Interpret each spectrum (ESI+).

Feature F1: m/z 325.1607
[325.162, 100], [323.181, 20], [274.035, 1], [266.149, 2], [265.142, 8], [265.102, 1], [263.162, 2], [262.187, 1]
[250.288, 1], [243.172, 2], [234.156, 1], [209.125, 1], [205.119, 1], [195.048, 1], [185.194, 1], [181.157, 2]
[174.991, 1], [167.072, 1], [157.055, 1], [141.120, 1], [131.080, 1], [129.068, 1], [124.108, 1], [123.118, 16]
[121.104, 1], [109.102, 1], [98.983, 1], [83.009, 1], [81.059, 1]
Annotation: Tentative composition C15H26NaO6+. This scan alone may not settle the call. Elutes at 5.1 min.

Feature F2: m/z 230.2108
[230.210, 100] (precursor), [213.241, 2], [213.195, 2], [212.233, 1], [212.200, 13] (C13H26NO+ loss of H2O), [203.217, 3], [202.216, 30] (C12H28NO+ loss of CO), [202.179, 2] (C11H24NO2+ loss of C2H4)
[184.204, 4], [169.156, 1], [151.147, 1], [149.069, 1], [147.055, 2], [116.969, 1]
Annotation: Likely formula C13H27NO2 ([M+H]+, ion C13H28NO2+). This scan alone may not settle the call. Estimated probability 0.88. Elutes at 5.2 min.

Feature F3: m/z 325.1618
[325.162, 100] (precursor), [323.304, 1], [323.236, 1], [323.184, 11], [322.137, 1], [321.934, 1], [267.147, 1], [266.151, 1]
[265.143, 9] (C15H21O4+ loss of H5NaO2), [263.157, 1], [245.041, 1], [244.159, 1], [243.156, 2] (C11H24NaO4+ loss of C4H2O2), [241.190, 1], [233.146, 1], [224.093, 1]
[222.097, 1], [221.153, 1] (C14H21O2+), [183.138, 1] (C11H19O2+), [177.163, 1] (C13H21+), [174.994, 1], [174.100, 1], [169.097, 1], [161.139, 1]
[147.117, 1] (C11H15+), [146.108, 1], [133.101, 1] (C10H13+), [124.121, 3], [123.117, 11] (C9H15+), [95.080, 1], [83.089, 1], [83.009, 2]
[81.072, 4]
Annotation: Tentative composition C15H26NaO6+. This scan alone may not settle the call. Estimated probability 0.82. Elutes at 5.1 min.

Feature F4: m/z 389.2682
[389.268, 15] (precursor), [373.264, 4], [372.259, 17], [371.258, 100] (C24H35O3+ loss of H2O), [354.247, 6], [353.247, 19] (C24H33O2+ loss of 2 H2O), [336.240, 2], [335.237, 6] (C24H31O+ loss of 3 H2O)
[326.253, 11], [325.251, 32] (C23H33O+ loss of CH2O2 + H2O), [308.236, 2], [307.237, 5], [213.161, 9], [211.146, 3], [199.150, 7], [197.134, 3]
[161.130, 2], [149.133, 4], [147.116, 12] (C11H15+), [145.102, 4] (C11H13+), [133.101, 3]
Annotation: Tentatively 3,12-Diketocholanic acid, CC(CCC(=O)O)C1CCC2C3CCC4CC(=O)CCC4(C)C3CC(=O)C12C or a related isomer (C24H36O4, [M+H]+). Class: Steroids and steroid derivatives. Estimated probability 0.51. Elutes at 5.2 min.
Structure candidates for C24H36O4 [M+H]+, most likely first: 3,12-Diketocholanic acid, CC(CCC(=O)O)C1CCC2C3CCC4CC(=O)CCC4(C)C3CC(=O)C12C, p=0.32; 7,12-Dioxo-5beta-cholan-24-oic acid, CC(CCC(=O)O)C1CCC2C3C(=O)CC4CCCCC4(C)C3CC(=O)C12C, p=0.05; none of these, p=0.63

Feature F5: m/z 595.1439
[579.141, 4], [578.134, 31], [577.242, 4], [577.135, 65] (C30H25O12+ loss of H2O), [577.056, 5], [530.647, 4], [524.157, 4], [475.242, 3]
[445.180, 4], [429.120, 41] (C22H21O9+), [409.854, 4], [392.146, 4], [386.094, 11], [385.997, 3], [385.092, 56] (C20H17O8+), [385.048, 8]
[359.066, 5], [317.170, 7], [302.049, 3], [296.254, 6], [283.151, 4], [238.078, 6], [237.074, 60], [222.980, 4]
[215.031, 6], [210.116, 3], [194.050, 5], [193.049, 100] (C10H9O4+), [185.139, 5], [150.025, 6], [149.022, 30] (C8H5O3+), [147.110, 6]
[147.066, 3], [147.043, 4] (C9H7O2+), [120.090, 4], [119.085, 3]
Annotation: [M+H]+ of C30H26O13; best candidate, uncertain: O=C(O)c1ccc(C(=O)OCCOC(=O)c2ccc(C(=O)OCCOC(=O)c3ccc(C(=O)OCCO)cc3)cc2)cc1. Estimated probability 0.58. Elutes at 5.1 min.
Structure candidates for C30H26O13 [M+H]+, most likely first: O=C(O)c1ccc(C(=O)OCCOC(=O)c2ccc(C(=O)OCCOC(=O)c3ccc(C(=O)OCCO)cc3)cc2)cc1, p=0.58; none of these, p=0.42

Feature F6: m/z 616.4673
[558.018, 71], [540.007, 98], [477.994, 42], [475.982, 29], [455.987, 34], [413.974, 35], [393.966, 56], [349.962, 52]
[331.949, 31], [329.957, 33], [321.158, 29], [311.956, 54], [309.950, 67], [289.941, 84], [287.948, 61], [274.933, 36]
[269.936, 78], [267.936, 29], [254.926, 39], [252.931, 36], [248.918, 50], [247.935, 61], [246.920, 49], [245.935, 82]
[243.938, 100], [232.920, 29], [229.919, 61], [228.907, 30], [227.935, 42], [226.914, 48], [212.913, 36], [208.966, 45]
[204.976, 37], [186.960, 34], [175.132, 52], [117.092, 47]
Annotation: Tentative composition C30H66NO11+. This scan alone may not settle the call. Some main peaks are unassigned, so the spectrum may be mixed. Elutes at 5.0 min.

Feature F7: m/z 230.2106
[230.211, 100] (precursor), [223.121, 2], [213.204, 6], [212.239, 2], [212.199, 13], [203.215, 3], [202.216, 41] (C12H28NO+ loss of CO), [202.183, 1]
[188.012, 1], [184.205, 7] (C12H26N+ loss of CH2O2), [90.056, 2], [85.101, 5] (C6H13+)
Annotation: Likely formula C13H27NO2 ([M+H]+, ion C13H28NO2+). This scan alone may not settle the call. Estimated probability 0.87. Elutes at 5.2 min.

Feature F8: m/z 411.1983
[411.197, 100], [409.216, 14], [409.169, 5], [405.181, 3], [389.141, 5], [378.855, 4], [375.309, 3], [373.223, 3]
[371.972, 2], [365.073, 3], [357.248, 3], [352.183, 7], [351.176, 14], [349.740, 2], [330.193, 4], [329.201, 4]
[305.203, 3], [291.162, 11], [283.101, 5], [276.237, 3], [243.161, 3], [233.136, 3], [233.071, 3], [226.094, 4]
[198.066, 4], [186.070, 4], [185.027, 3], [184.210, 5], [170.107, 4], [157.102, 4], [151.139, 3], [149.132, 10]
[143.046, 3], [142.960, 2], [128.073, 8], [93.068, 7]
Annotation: Tentative composition C19H32NaO8+. Elutes at 5.2 min.

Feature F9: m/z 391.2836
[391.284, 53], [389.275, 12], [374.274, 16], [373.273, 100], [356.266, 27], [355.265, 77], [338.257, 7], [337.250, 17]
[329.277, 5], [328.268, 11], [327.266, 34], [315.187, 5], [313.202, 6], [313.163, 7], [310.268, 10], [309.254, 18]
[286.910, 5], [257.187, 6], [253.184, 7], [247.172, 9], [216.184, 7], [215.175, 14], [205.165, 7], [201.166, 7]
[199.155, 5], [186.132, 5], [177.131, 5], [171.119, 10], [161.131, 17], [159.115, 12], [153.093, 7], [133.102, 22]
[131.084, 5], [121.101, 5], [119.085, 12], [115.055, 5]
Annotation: The ion is C24H39O4+. This scan alone may not settle the call. Elutes at 5.0 min.

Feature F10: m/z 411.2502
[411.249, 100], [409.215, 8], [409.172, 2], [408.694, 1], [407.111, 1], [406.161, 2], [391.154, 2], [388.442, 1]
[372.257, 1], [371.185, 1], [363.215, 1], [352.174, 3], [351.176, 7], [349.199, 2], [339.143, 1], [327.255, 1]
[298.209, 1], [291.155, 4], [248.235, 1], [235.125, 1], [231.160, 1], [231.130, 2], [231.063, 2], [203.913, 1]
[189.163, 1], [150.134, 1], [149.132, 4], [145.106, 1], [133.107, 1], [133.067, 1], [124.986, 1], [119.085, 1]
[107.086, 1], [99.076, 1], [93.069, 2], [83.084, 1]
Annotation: Tentative composition C24H36NaO4+. This scan alone may not settle the call. Elutes at 5.2 min.

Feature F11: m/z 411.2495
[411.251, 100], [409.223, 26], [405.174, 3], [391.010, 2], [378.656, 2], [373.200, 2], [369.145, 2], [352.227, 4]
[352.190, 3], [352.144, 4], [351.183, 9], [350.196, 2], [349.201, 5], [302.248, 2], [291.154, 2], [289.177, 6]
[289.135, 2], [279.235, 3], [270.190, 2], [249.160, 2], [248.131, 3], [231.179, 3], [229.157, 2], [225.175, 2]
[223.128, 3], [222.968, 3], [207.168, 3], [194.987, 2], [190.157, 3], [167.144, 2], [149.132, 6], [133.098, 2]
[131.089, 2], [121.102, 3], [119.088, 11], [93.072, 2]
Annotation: Tentative composition C24H36NaO4+. This scan alone may not settle the call. Elutes at 5.2 min.

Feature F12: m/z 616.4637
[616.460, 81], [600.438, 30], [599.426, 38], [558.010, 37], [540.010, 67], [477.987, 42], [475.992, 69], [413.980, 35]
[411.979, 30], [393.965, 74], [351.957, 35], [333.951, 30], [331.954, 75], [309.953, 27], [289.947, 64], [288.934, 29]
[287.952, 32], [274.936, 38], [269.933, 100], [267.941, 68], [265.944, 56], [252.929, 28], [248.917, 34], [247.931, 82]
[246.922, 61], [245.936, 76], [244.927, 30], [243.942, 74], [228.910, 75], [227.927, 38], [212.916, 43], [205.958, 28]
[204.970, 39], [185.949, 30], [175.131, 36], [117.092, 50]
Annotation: Tentative composition C30H66NO11+. This scan alone may not settle the call. Some main peaks are unassigned, so the spectrum may be mixed. Elutes at 5.1 min.

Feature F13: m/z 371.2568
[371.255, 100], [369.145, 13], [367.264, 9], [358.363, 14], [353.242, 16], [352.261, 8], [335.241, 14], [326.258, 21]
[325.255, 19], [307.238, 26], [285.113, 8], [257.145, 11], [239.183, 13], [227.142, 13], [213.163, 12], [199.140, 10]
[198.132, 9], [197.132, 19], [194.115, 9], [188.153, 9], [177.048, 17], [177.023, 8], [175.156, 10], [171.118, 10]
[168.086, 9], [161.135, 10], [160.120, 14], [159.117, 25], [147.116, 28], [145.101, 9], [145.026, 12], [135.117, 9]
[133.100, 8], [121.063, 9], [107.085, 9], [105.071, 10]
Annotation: The ion is C24H35O3+. Elutes at 5.2 min.

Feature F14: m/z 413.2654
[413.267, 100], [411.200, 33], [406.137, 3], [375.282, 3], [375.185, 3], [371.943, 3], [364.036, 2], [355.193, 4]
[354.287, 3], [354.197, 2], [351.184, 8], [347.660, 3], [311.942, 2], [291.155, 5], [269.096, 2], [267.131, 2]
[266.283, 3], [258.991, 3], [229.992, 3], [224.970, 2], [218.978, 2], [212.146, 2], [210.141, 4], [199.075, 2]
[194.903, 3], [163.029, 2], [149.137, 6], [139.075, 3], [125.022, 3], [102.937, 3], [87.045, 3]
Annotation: Tentative composition C24H38NaO4+. This scan alone may not settle the call. Elutes at 5.2 min.

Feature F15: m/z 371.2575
[371.258, 100] (precursor), [369.137, 5], [353.246, 30] (C24H33O2+ loss of H2O), [336.237, 8], [335.233, 9], [327.259, 6], [326.258, 8], [325.251, 90] (C23H33O+ loss of CH2O2)
[307.246, 9], [295.201, 5], [291.210, 5] (C22H27+ loss of C2H8O3), [245.150, 8], [243.139, 7] (C16H19O2+), [241.156, 5], [225.167, 9], [211.143, 5]
[201.164, 5] (C15H21+), [199.145, 21], [197.131, 11] (C15H17+), [187.148, 6] (C14H19+), [185.129, 5], [183.116, 10] (C14H15+), [182.114, 5], [181.036, 4]
[177.053, 10] (C10H9O3+), [173.131, 4] (C13H17+), [171.119, 7], [165.126, 7], [161.133, 12], [151.077, 4], [147.118, 33], [145.103, 16]
[135.117, 6] (C10H15+), [133.102, 6] (C10H13+), [121.101, 5] (C9H13+), [119.085, 12] (C9H11+)
Annotation: The ion is C24H35O3+. This scan alone may not settle the call. Estimated probability 0.98. Elutes at 5.2 min.

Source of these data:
Organism or sample type: Homo sapiens
Instrument: maXis impact HD
This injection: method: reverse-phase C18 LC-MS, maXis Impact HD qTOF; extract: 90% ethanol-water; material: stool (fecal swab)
Data set: American Gut Phase 1 - Metabolomics
